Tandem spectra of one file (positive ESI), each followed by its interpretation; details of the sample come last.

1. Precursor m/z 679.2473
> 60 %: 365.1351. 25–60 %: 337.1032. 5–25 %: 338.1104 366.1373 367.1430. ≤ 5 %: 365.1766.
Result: Formula candidates: C35H39N2O12+, score 0.10. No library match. Eluted at 6 s.

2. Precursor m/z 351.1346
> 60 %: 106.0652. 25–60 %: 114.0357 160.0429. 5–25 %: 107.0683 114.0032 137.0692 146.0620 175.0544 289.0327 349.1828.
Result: By mass alone: 106.0652 C7H8N+. No confident formula. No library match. Eluted at 186 s.

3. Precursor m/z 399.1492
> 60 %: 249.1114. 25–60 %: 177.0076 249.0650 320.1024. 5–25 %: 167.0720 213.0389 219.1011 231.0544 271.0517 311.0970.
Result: No confident formula. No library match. Eluted at 207 s.

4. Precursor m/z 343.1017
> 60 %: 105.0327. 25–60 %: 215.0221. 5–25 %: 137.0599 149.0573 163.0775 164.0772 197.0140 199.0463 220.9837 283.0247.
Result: Likely formula C15H18O9 ([M+H]+, ion C15H19O9+). A better scan would help confirm this. Eluted at 244 s.
Candidates for C15H18O9 [M+H]+, with the chance of each: O=C(OCCOC1OC(C(=O)O)C(O)C(O)C1O)c1ccccc1 (in silico) 14% | none of these 86%
Fragment ions: 105.0327 C7H5O+ | 137.0599 C8H9O2+

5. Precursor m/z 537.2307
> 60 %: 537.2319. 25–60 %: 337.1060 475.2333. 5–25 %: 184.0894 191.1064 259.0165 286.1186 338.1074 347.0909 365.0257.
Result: Best ion formula, uncertain: C25H38NaO11+. This ion alone may not settle the call. Eluted at 251 s.

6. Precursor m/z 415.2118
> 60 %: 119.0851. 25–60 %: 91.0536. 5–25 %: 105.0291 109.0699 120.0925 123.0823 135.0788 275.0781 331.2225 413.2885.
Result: The ion is C24H31O6+. A better scan would help confirm this. Eluted at 365 s.

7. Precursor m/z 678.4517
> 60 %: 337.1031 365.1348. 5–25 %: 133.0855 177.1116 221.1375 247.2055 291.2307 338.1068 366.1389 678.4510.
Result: By mass alone: 133.0855 C6H13O3+. Commonly read as 133.0855 (polyethylene glycol unit), though other structures fit. No confident formula. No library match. Eluted at 418 s.

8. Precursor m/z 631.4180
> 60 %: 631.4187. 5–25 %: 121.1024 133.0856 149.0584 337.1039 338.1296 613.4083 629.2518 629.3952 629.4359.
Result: Mass differences fit H2O to 613.4083. By mass alone: 133.0856 C6H13O3+. Commonly read as 133.0856 (polyethylene glycol unit), though other structures fit. No confident formula. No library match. Eluted at 494 s.

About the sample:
Source: Homo sapiens
Mass spectrometer: maXis
Study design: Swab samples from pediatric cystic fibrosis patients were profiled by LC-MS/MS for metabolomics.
Method: maXis LC-MS/MS
Clinical group: pediatric cystic fibrosis
Title: Pediatric CF samples
Tags: Cystic fibrosis, pediatric
